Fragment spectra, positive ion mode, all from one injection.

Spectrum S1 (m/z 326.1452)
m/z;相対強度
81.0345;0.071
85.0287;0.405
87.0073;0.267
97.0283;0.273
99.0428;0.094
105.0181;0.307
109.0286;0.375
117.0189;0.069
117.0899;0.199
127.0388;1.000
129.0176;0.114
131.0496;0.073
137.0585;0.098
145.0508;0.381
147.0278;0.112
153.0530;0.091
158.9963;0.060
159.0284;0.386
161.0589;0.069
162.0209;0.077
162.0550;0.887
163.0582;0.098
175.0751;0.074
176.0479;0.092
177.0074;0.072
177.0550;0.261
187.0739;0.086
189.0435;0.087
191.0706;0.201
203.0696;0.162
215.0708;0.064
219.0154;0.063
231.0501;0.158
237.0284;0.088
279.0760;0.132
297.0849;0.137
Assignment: Best ion formula, uncertain: C12H24NO9+. The call may need more than this one scan. It comes off at 1.1 min.
Peaks:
- 231.0501 C9H11O7+
- 191.0706 C11H11O3+
- 177.0550 C10H9O3+
- 175.0751 C11H11O2+
- 162.0550 C9H8NO2+
- 161.0589 C10H9O2+
- 159.0284 C6H7O5+
- 147.0278 C5H7O5+
- 131.0496 C9H7O+
- 129.0176 C5H5O4+
- 127.0388 C6H7O3+
- 117.0899 C6H13O2+
- 117.0189 C4H5O4+
- 109.0286 C6H5O2+
- 105.0181 C3H5O4+
- 97.0283 C5H5O2+
- 87.0073 C3H3O3+
- 85.0287 C4H5O2+

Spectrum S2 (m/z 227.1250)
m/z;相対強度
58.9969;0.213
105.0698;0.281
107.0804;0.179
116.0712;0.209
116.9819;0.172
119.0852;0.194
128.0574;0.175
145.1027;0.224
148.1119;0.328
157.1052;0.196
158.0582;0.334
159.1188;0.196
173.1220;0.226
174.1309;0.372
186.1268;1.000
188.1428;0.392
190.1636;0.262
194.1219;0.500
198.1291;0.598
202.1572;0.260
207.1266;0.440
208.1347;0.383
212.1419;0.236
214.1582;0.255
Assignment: Fragments with one fitting formula: 148.1119 C10H14N+. It comes off at 1.3 min.

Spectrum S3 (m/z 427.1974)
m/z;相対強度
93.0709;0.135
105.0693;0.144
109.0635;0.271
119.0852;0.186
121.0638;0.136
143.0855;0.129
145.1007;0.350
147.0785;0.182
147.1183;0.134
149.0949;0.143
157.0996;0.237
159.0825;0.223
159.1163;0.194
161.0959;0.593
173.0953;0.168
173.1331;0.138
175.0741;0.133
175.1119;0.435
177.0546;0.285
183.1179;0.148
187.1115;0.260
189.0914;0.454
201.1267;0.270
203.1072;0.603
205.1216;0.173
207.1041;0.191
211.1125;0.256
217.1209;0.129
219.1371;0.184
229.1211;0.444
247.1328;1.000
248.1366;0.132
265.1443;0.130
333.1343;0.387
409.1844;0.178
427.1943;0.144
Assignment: Neutral losses: C6H10O5 to 265.1443, C6H12O6 to 247.1328. Fragments with one fitting formula: 159.1163 C12H15+, 145.1007 C11H13+, 143.0855 C11H11+, 119.0852 C9H11+, 105.0693 C8H9+. It comes off at 1.4 min.

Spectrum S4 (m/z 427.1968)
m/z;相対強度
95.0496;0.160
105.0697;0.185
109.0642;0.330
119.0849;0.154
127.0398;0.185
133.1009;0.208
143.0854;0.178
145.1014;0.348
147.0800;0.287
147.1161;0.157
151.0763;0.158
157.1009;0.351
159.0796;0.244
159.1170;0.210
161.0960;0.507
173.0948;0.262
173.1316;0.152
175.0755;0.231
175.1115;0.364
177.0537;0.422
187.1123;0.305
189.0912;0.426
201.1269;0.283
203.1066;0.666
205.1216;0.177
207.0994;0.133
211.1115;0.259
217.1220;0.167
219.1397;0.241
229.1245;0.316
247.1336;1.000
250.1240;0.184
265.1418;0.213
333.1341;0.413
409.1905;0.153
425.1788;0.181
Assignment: Neutral losses: C6H12O6 to 247.1336. Fragments with one fitting formula: 173.1316 C13H17+, 159.1170 C12H15+, 157.1009 C12H13+, 147.1161 C11H15+, 145.1014 C11H13+, 143.0854 C11H11+, 133.1009 C10H13+, 119.0849 C9H11+, 109.0642 C7H9O+, 105.0697 C8H9+, 95.0496 C6H7O+. It comes off at 1.4 min.

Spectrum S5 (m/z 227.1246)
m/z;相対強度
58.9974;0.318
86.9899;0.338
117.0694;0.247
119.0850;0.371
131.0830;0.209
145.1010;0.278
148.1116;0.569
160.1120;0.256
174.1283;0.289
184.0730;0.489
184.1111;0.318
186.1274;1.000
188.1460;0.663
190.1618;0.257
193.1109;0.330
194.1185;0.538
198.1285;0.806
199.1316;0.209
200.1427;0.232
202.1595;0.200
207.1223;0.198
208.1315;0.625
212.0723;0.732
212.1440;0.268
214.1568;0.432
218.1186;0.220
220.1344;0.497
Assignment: Fragments with one fitting formula: 148.1116 C10H14N+. It comes off at 1.4 min.

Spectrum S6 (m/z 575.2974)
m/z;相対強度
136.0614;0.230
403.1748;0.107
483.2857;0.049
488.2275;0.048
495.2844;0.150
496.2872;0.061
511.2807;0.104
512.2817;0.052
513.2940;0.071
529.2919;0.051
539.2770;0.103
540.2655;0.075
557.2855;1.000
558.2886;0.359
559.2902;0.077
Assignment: Neutral losses: H2O to 557.2855, 2 H2O to 539.2770, CH2O2 + H2O to 511.2807. Fragments with one fitting formula: 136.0614 C5H6N5+. It comes off at 1.5 min.

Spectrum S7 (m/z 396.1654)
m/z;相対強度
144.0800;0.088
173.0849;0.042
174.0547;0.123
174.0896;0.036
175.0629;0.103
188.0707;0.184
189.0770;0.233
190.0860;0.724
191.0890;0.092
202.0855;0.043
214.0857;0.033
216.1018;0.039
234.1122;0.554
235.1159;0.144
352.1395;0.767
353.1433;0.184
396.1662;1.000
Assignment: Ion C19H26NO8+, likely [M+H]+ of C19H25NO8; structure open. It comes off at 1.5 min.
Peaks:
- 396.1662 C19H26NO8+ precursor
- 352.1395 C17H22NO7+
- 234.1122 C13H16NO3+
- 216.1018 C13H14NO2+
- 214.0857 C13H12NO2+
- 202.0855 C12H12NO2+
- 190.0860 C11H12NO2+
- 188.0707 C11H10NO2+
- 175.0629 C10H9NO2+•
- 174.0547 C10H8NO2+
- 144.0800 C10H10N+

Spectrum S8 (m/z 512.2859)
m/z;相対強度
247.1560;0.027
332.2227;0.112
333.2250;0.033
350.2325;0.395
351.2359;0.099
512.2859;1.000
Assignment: Ion C26H42NO9+, likely [M+H]+ of C26H41NO9; structure open. It comes off at 1.5 min.
Peaks:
- 512.2859 C26H42NO9+ precursor
- 350.2325 C20H32NO4+
- 332.2227 C20H30NO3+

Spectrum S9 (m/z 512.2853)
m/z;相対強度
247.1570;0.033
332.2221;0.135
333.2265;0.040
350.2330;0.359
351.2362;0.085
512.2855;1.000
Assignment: Ion C26H42NO9+, likely [M+H]+ of C26H41NO9; structure open. It comes off at 1.5 min.
Peaks:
- 512.2855 C26H42NO9+ precursor
- 350.2330 C20H32NO4+
- 332.2221 C20H30NO3+

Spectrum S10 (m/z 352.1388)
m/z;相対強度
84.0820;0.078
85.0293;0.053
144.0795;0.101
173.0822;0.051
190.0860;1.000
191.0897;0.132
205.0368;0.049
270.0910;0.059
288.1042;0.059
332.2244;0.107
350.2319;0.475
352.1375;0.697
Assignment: Ion C17H22NO7+, likely [M+H]+ of C17H21NO7; structure open. This scan alone may not settle the call. It comes off at 1.5 min.
Candidates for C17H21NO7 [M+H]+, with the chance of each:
- 0.07 Cn1c(=O)cc(COC2OC(CO)C(O)C(O)C2O)c2ccccc21 (in silico)
- 0.06 Cn1c(COC2OC(CO)C(O)C(O)C2O)cc(=O)c2ccccc21 (in silico)
- 0.87 not listed
Peaks:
- 352.1375 C17H22NO7+ precursor
- 190.0860 C11H12NO2+
- 85.0293 C4H5O2+

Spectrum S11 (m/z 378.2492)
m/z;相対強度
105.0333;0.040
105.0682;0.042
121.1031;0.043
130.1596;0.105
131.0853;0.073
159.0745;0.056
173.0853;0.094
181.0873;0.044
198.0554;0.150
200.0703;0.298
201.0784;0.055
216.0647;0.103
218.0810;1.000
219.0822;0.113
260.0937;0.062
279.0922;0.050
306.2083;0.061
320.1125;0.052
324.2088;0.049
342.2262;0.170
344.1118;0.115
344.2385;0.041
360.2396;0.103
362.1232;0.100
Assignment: Best ion formula, uncertain: C18H36NO7+. This scan alone may not settle the call. Much of the strong signal is not assigned to this ion. It comes off at 1.6 min.

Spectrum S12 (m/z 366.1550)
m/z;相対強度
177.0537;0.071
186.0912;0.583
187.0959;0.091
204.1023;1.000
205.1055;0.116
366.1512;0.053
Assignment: Ion C18H24NO7+, likely [M+H]+ of C18H23NO7; structure open. It comes off at 1.8 min.
Candidates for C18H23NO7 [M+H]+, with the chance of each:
- 0.18 O=C(CCCc1c[nH]c2ccccc12)OC1OC(CO)C(O)C(O)C1O
- 0.05 OCC1OC(OCCNc2cc(O)cc3ccccc23)C(O)C(O)C1O (in silico)
- 0.77 not listed
Peaks:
- 366.1512 C18H24NO7+ precursor
- 204.1023 C12H14NO2+
- 186.0912 C12H12NO+
- 177.0537 C10H9O3+

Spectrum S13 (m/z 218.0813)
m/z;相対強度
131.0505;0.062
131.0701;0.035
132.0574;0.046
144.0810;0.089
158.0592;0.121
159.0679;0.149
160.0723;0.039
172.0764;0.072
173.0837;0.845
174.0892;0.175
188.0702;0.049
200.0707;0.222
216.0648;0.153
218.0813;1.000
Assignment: Tentatively 2-(1-methyl-4-oxoquinolin-2-yl)acetic acid, Cn1c(CC(=O)O)cc(=O)c2ccccc21 (C12H11NO3, [M+H]+). It comes off at 1.8 min.
Candidates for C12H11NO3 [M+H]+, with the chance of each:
- 0.54 2-(1-methyl-4-oxoquinolin-2-yl)acetic acid, Cn1c(CC(=O)O)cc(=O)c2ccccc21
- 0.06 2-(1-methyl-2-oxoquinolin-4-yl)acetic acid, Cn1c(=O)cc(CC(=O)O)c2ccccc21
- 0.40 not listed
Peaks:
- 218.0813 C12H12NO3+ precursor
- 200.0707 C12H10NO2+
- 188.0702 C11H10NO2+
- 173.0837 C11H11NO+•
- 172.0764 C11H10NO+
- 159.0679 C10H9NO+•
- 158.0592 C10H8NO+
- 144.0810 C10H10N+

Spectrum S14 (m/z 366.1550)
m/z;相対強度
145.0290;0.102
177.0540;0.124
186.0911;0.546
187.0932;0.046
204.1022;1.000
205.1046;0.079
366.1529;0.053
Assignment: Ion C18H24NO7+, likely [M+H]+ of C18H23NO7; structure open. It comes off at 1.8 min.
Candidates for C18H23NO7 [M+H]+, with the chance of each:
- 0.18 O=C(CCCc1c[nH]c2ccccc12)OC1OC(CO)C(O)C(O)C1O
- 0.05 OCC1OC(OCCNc2cc(O)cc3ccccc23)C(O)C(O)C1O (in silico)
- 0.77 not listed
Peaks:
- 366.1529 C18H24NO7+ precursor
- 204.1022 C12H14NO2+
- 186.0911 C12H12NO+
- 177.0540 C10H9O3+
- 145.0290 C9H5O2+

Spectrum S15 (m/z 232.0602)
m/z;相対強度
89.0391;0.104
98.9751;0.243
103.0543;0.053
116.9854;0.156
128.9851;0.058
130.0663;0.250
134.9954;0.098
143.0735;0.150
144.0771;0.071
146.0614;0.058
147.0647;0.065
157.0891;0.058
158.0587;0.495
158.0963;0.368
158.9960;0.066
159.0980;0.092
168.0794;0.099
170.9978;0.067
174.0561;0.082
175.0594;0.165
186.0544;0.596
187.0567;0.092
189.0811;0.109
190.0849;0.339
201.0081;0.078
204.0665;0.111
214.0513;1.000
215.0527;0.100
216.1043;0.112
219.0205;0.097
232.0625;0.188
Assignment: Neutral losses: CH2O2 to 186.0544, C2H2O3 to 158.0587. Fragments with one fitting formula: 103.0543 C8H7+. It comes off at 2.0 min.

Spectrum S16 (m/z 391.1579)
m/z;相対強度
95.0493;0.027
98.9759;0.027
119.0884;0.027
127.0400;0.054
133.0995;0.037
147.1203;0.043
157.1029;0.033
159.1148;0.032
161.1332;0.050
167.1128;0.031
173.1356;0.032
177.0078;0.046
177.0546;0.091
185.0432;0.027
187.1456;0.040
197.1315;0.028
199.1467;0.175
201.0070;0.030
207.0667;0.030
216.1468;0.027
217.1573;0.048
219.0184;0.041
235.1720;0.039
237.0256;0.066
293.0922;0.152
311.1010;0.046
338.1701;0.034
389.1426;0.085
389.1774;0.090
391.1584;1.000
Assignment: Best ion formula, uncertain: C15H28NaO10+. Another ion of the same compound would help confirm this. It comes off at 2.0 min.

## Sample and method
Source given for the study: food metagenome
Mass spectrometer: maXis
Method: dilution 1x
Extract: ethanol
Project: GFOP - Food - Plate16 fruit/veg
Keywords: Global FoodOmics, GFOP, food, fruit, vegetable, metabolome
Repository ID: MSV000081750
